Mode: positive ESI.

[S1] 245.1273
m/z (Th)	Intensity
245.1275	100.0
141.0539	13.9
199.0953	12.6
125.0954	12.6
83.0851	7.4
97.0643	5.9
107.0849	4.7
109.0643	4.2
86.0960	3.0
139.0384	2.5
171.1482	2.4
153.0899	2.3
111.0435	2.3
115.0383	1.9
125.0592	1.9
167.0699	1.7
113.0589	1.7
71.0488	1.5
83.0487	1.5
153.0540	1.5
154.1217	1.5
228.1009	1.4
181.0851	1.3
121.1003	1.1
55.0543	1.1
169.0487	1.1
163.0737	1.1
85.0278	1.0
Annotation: Best ion formula, uncertain: C14H17N2O2+. Another ion of the same compound would help confirm this. Estimated probability 0.76. tR 3.1 min.
Assigned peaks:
  55.0543 = C4H7+
  71.0488 = C4H7O+
  83.0487 = C5H7O+
  83.0851 = C6H11+
  85.0278 = C4H5O2+
  86.0960 = C5H12N+
  97.0643 = C6H9O+
  107.0849 = C8H11+
  109.0643 = C7H9O+
  111.0435 = C6H7O2+
  113.0589 = C6H9O2+
  121.1003 = C9H13+
  125.0592 = C7H9O2+
  125.0954 = C8H13O+
  153.0899 = C9H13O2+ (loss of C5H4N2)
  163.0737 = C10H11O2+ (loss of C4H6N2)
  228.1009 = C14H14NO2+ (loss of NH3)
  245.1275 = C14H17N2O2+ precursor

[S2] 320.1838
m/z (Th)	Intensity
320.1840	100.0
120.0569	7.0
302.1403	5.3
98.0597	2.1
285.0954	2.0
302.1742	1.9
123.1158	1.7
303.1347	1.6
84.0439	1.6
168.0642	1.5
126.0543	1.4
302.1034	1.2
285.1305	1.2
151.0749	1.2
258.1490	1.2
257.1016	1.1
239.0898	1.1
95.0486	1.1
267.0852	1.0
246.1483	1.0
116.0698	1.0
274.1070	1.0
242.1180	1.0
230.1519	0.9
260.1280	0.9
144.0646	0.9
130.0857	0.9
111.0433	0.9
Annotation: Best ion formula, uncertain: C18H26NO4+. Estimated probability 0.82. tR 3.1 min.
Assigned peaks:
  84.0439 = C4H6NO+
  95.0486 = C6H7O+
  98.0597 = C5H8NO+
  111.0433 = C6H7O2+
  116.0698 = C5H10NO2+
  120.0569 = C8H8O+•
  123.1158 = C9H15+
  126.0543 = C6H8NO2+
  130.0857 = C6H12NO2+
  144.0646 = C6H10NO3+
  151.0749 = C9H11O2+
  168.0642 = C8H10NO3+
  230.1519 = C15H20NO+ (loss of C3H6O3)
  246.1483 = C15H20NO2+ (loss of C3H6O2)
  302.1742 = C18H24NO3+ (loss of H2O)
  320.1840 = C18H26NO4+ precursor

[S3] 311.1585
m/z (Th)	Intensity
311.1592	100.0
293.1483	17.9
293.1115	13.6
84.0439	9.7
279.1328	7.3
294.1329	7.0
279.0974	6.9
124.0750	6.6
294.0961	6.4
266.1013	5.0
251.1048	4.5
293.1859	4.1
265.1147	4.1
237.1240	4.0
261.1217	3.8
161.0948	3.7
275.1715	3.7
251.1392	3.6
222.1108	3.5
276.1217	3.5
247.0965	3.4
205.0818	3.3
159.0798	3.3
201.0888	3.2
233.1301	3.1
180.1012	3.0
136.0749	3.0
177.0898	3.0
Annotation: Best ion formula, uncertain: C15H23N2O5+. Estimated probability 0.89. tR 3.1 min.
Assigned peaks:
  84.0439 = C4H6NO+
  124.0750 = C7H10NO+
  136.0749 = C8H10NO+
  159.0798 = C11H11O+
  161.0948 = C11H13O+
  177.0898 = C11H13O2+
  180.1012 = C10H14NO2+
  222.1108 = C12H16NO3+ (loss of C3H7NO2)
  261.1217 = C14H17N2O3+ (loss of CH6O2)
  266.1013 = C13H16NO5+ (loss of C2H7N)
  276.1217 = C15H18NO4+ (loss of H2O + NH3)
  279.1328 = C14H19N2O4+ (loss of CH4O)
  293.1483 = C15H21N2O4+ (loss of H2O)
  294.1329 = C15H20NO5+ (loss of NH3)
  311.1592 = C15H23N2O5+ precursor

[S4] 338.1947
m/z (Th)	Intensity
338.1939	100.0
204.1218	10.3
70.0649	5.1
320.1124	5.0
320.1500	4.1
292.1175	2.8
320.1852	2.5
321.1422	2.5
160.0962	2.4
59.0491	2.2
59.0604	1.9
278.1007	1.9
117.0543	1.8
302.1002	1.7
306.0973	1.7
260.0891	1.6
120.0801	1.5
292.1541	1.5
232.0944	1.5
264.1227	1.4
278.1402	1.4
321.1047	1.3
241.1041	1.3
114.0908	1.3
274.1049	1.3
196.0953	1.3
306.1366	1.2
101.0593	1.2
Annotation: Best ion formula, uncertain: C18H28NO5+. Another ion of the same compound would help confirm this. tR 3.0 min.

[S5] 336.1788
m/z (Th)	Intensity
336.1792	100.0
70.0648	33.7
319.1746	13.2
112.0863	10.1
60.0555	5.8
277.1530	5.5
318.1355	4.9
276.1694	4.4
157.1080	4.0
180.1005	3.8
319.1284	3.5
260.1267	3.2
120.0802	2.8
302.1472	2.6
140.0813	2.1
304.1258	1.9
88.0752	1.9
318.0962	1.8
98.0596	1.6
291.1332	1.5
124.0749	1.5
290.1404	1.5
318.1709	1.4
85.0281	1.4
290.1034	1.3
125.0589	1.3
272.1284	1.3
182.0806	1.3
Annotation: Best ion formula, uncertain: C18H26NO5+. This scan alone may not settle the call. tR 2.9 min.

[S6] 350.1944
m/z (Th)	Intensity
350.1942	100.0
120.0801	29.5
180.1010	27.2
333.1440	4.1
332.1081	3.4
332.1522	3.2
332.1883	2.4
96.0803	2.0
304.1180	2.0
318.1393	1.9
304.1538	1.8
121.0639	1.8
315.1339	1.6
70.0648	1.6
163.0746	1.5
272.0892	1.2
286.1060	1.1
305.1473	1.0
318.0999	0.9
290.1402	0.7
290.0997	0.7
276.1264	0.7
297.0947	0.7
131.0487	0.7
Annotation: Ion C19H28NO5+, likely [M+H]+ of C19H27NO5; structure open. Estimated probability 0.79. tR 3.0 min.
Assigned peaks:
  70.0648 = C4H8N+
  96.0803 = C6H10N+
  120.0801 = C8H10N+
  121.0639 = C8H9O+
  163.0746 = C10H11O2+
  180.1010 = C10H14NO2+
  350.1942 = C19H28NO5+ precursor
Ranked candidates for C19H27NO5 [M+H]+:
  O=C(O)CCCCCCCCC(=O)NC(Cc1ccccc1)C(=O)O (in silico), p=0.07
  COC(=O)C(Cc1ccccc1)NC(=O)CCCCCCCC(=O)O (in silico), p=0.05
  something else, p=0.88

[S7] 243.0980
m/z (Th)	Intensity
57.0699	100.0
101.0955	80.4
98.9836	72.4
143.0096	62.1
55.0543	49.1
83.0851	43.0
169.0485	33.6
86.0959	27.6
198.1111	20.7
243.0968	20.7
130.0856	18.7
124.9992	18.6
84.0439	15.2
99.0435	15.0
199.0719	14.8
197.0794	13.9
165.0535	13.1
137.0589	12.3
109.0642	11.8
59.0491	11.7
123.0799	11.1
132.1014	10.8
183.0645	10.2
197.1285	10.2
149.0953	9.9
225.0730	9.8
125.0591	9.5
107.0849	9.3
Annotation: By mass alone: 169.0485 C8H9O4+, 149.0953 C10H13O+, 137.0589 C8H9O2+, 132.1014 C6H14NO2+, 130.0856 C6H12NO2+, 125.0591 C7H9O2+, 123.0799 C8H11O+, 109.0642 C7H9O+, 107.0849 C8H11+, 101.0955 C6H13O+, 99.0435 C5H7O2+, 86.0959 C5H12N+, 84.0439 C4H6NO+, 83.0851 C6H11+, 59.0491 C3H7O+, 57.0699 C4H9+, 55.0543 C4H7+. tR 3.0 min.

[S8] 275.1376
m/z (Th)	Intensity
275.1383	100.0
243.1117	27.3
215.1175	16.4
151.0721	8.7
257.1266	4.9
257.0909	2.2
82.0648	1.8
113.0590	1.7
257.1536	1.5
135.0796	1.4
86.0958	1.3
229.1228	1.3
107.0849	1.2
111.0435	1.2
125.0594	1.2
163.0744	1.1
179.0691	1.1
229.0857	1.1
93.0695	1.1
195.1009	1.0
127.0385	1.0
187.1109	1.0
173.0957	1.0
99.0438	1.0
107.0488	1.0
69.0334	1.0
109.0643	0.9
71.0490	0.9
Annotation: Best ion formula, uncertain: C15H19N2O3+. Estimated probability 0.83. tR 3.1 min.
Assigned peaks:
  82.0648 = C5H8N+
  86.0958 = C5H12N+
  107.0849 = C8H11+
  111.0435 = C6H7O2+
  113.0590 = C6H9O2+
  125.0594 = C7H9O2+
  135.0796 = C9H11O+
  163.0744 = C10H11O2+
  179.0691 = C10H11O3+ (loss of C5H8N2)
  215.1175 = C13H15N2O+ (loss of C2H4O2)
  243.1117 = C14H15N2O2+ (loss of CH4O)
  257.1266 = C15H17N2O2+ (loss of H2O)
  275.1383 = C15H19N2O3+ precursor

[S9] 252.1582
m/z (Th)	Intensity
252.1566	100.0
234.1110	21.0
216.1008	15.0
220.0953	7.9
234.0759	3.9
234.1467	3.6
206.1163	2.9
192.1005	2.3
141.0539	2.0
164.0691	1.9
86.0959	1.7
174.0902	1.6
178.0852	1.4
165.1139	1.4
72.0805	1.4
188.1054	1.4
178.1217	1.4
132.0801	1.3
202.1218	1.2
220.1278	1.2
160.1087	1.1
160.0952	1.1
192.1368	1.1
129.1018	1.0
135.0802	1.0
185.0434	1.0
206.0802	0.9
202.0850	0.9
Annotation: The ion is C14H22NO3+. Another ion of the same compound would help confirm this. tR 2.8 min.

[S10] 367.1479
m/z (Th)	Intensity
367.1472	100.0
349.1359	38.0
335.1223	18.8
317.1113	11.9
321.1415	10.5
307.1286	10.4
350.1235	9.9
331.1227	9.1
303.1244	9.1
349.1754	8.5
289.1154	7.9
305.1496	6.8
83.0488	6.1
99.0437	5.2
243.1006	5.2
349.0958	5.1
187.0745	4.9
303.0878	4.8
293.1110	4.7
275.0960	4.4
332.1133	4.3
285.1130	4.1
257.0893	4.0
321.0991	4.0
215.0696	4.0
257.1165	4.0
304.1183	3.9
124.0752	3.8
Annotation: Best ion formula, uncertain: C17H23N2O7+. tR 2.9 min.

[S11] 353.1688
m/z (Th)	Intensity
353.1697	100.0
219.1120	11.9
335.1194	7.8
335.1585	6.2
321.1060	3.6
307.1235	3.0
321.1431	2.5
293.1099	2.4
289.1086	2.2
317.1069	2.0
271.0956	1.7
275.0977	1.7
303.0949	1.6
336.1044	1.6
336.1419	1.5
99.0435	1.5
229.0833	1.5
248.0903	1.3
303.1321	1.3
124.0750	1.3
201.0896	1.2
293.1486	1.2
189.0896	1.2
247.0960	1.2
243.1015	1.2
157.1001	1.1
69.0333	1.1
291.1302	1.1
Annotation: Losses from the precursor: NH3 to 336.1419, H2O to 335.1585, CH4O to 321.1431, C2H4O2 to 293.1486. By mass alone: 157.1001 C12H13+, 124.0750 C7H10NO+, 99.0435 C5H7O2+, 69.0333 C4H5O+. tR 3.0 min.

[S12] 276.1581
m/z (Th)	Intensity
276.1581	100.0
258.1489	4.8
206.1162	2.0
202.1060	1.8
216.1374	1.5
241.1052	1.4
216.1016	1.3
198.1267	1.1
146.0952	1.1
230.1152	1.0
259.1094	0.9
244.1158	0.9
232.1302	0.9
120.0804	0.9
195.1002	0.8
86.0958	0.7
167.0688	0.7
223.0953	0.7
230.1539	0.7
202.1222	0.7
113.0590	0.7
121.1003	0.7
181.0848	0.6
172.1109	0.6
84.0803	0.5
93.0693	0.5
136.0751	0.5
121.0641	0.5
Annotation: Ion C16H22NO3+, likely [M+H]+ of C16H21NO3; structure open. Estimated probability 0.75. tR 2.9 min.
Assigned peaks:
  84.0803 = C5H10N+
  86.0958 = C5H12N+
  93.0693 = C7H9+
  113.0590 = C6H9O2+
  120.0804 = C8H10N+
  121.0641 = C8H9O+
  121.1003 = C9H13+
  136.0751 = C8H10NO+
  146.0952 = C10H12N+
  167.0688 = C9H11O3+
  172.1109 = C12H14N+
  181.0848 = C10H13O3+ (loss of C6H9N)
  195.1002 = C11H15O3+ (loss of C5H7N)
  198.1267 = C14H16N+ (loss of C2H6O3)
  202.1222 = C13H16NO+ (loss of C3H6O2)
  206.1162 = C12H16NO2+ (loss of C4H6O)
  216.1016 = C13H14NO2+ (loss of C3H8O)
  216.1374 = C14H18NO+ (loss of C2H4O2)
  276.1581 = C16H22NO3+ precursor
Ranked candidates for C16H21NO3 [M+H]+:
  Annotine, CC12CC34C5CCCN3CC=CC4(O)C1CC5OC2=O, p=0.14
  something else, p=0.86

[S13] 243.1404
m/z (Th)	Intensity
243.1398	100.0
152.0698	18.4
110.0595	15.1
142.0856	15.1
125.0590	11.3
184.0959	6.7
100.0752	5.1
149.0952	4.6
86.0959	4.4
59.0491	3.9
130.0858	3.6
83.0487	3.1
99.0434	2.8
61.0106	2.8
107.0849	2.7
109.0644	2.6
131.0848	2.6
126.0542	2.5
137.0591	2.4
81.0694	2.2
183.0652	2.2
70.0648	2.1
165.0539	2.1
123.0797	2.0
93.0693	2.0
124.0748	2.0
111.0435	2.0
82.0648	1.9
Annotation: By mass alone: 130.0858 C6H12NO2+, 125.0590 C7H9O2+, 123.0797 C8H11O+, 111.0435 C6H7O2+, 109.0644 C7H9O+, 107.0849 C8H11+, 100.0752 C5H10NO+, 99.0434 C5H7O2+, 93.0693 C7H9+, 86.0959 C5H12N+, 83.0487 C5H7O+, 81.0694 C6H9+, 59.0491 C3H7O+. tR 2.9 min.

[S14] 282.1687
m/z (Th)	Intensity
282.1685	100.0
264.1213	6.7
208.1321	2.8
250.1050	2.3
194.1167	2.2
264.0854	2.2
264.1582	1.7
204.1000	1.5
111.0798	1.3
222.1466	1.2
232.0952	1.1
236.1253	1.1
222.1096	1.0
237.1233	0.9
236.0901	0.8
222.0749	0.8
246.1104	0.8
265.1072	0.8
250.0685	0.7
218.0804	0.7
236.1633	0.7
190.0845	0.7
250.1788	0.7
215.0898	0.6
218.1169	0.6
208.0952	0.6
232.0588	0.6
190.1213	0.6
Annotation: Ion C15H24NO4+, likely [M+H]+ of C15H23NO4; structure open. tR 3.0 min.

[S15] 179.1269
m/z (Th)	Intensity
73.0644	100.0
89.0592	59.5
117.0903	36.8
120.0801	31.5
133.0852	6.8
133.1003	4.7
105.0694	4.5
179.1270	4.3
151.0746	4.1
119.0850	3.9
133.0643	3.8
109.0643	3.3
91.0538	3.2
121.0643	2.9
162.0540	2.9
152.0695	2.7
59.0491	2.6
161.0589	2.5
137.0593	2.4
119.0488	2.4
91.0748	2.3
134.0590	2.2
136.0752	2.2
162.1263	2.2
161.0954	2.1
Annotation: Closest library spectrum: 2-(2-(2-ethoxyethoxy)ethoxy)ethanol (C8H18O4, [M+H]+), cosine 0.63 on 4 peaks; too weak to name it. Candidate ion formulas, none certain: C8H19O4+ 0.63. Top candidate: [M+H]+ of C8H18O4. Under C8H19O4+: assigned ions: 133.0852 C6H13O3+, 117.0903 C6H13O2+, 89.0592 C4H9O2+, 73.0644 C4H9O+. tR 3.0 min.

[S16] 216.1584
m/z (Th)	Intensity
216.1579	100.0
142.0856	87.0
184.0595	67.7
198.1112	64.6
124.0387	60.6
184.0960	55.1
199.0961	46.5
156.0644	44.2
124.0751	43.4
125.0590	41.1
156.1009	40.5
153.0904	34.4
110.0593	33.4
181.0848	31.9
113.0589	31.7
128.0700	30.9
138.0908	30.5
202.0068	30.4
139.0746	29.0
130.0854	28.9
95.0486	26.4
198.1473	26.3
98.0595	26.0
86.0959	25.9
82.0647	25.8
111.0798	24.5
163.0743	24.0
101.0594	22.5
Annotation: Best ion formula, uncertain: C11H22NO3+. Estimated probability 0.64. tR 3.0 min.
Assigned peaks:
  82.0647 = C5H8N+
  86.0959 = C5H12N+
  95.0486 = C6H7O+
  98.0595 = C5H8NO+
  101.0594 = C5H9O2+
  110.0593 = C6H8NO+
  111.0798 = C7H11O+
  113.0589 = C6H9O2+
  128.0700 = C6H10NO2+ (loss of C5H12O)
  130.0854 = C6H12NO2+ (loss of C5H10O)
  138.0908 = C8H12NO+ (loss of C3H10O2)
  139.0746 = C8H11O2+ (loss of C3H11NO)
  142.0856 = C7H12NO2+ (loss of C4H10O)
  153.0904 = C9H13O2+ (loss of C2H9NO)
  156.1009 = C8H14NO2+ (loss of C3H8O)
  198.1473 = C11H20NO2+ (loss of H2O)
  216.1579 = C11H22NO3+ precursor

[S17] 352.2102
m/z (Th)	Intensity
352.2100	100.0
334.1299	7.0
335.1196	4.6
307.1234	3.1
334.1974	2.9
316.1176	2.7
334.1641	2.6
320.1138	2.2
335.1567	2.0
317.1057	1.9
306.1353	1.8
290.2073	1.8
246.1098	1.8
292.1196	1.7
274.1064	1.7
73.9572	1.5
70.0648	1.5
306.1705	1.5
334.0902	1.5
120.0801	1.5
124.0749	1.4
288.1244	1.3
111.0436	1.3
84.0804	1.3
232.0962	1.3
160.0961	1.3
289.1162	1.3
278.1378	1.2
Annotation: Best ion formula, uncertain: C19H30NO5+. Another ion of the same compound would help confirm this. tR 3.0 min.

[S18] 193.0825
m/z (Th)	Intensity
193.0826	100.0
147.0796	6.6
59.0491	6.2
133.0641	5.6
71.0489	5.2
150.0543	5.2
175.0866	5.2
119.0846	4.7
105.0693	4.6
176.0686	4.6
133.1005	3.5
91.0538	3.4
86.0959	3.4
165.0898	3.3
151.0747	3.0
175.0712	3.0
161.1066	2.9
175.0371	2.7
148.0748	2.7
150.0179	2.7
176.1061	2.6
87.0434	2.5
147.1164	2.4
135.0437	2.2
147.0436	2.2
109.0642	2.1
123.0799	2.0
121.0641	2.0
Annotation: Losses from the precursor: H2O to 175.0712. By mass alone: 151.0747 C9H11O2+, 123.0799 C8H11O+, 121.0641 C8H9O+, 109.0642 C7H9O+, 87.0434 C4H7O2+, 71.0489 C4H7O+, 59.0491 C3H7O+. tR 3.0 min.

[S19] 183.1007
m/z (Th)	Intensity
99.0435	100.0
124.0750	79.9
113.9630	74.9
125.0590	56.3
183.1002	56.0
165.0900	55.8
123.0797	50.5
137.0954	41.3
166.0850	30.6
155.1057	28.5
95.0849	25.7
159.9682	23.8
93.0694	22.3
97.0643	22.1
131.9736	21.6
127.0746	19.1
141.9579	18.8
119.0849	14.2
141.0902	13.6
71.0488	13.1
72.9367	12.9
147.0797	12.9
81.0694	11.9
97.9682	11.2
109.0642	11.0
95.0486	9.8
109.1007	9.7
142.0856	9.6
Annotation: Ion C10H15O3+, likely [M+H]+ of C10H14O3; structure open. Estimated probability 0.82. tR 3.0 min.
Assigned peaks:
  71.0488 = C4H7O+
  81.0694 = C6H9+
  93.0694 = C7H9+ (loss of C3H6O3)
  95.0486 = C6H7O+ (loss of C4H8O2)
  95.0849 = C7H11+ (loss of C3H4O3)
  97.0643 = C6H9O+ (loss of C4H6O2)
  99.0435 = C5H7O2+ (loss of C5H8O)
  109.0642 = C7H9O+ (loss of C3H6O2)
  109.1007 = C8H13+ (loss of C2H2O3)
  119.0849 = C9H11+ (loss of CH2O2 + H2O)
  123.0797 = C8H11O+ (loss of C2H4O2)
  125.0590 = C7H9O2+ (loss of C3H6O)
  127.0746 = C7H11O2+ (loss of C3H4O)
  137.0954 = C9H13O+ (loss of CH2O2)
  141.0902 = C8H13O2+ (loss of C2H2O)
  147.0797 = C10H11O+ (loss of 2 H2O)
  155.1057 = C9H15O2+ (loss of CO)
  165.0900 = C10H13O2+ (loss of H2O)
  183.1002 = C10H15O3+ precursor

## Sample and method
Source given for the study: environmental samples
Preparation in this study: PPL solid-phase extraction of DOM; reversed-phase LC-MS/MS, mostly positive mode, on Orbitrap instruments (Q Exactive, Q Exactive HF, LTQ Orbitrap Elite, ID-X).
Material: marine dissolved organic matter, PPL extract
Method: laboratory 30
Extract: PPL solid-phase extraction
Project: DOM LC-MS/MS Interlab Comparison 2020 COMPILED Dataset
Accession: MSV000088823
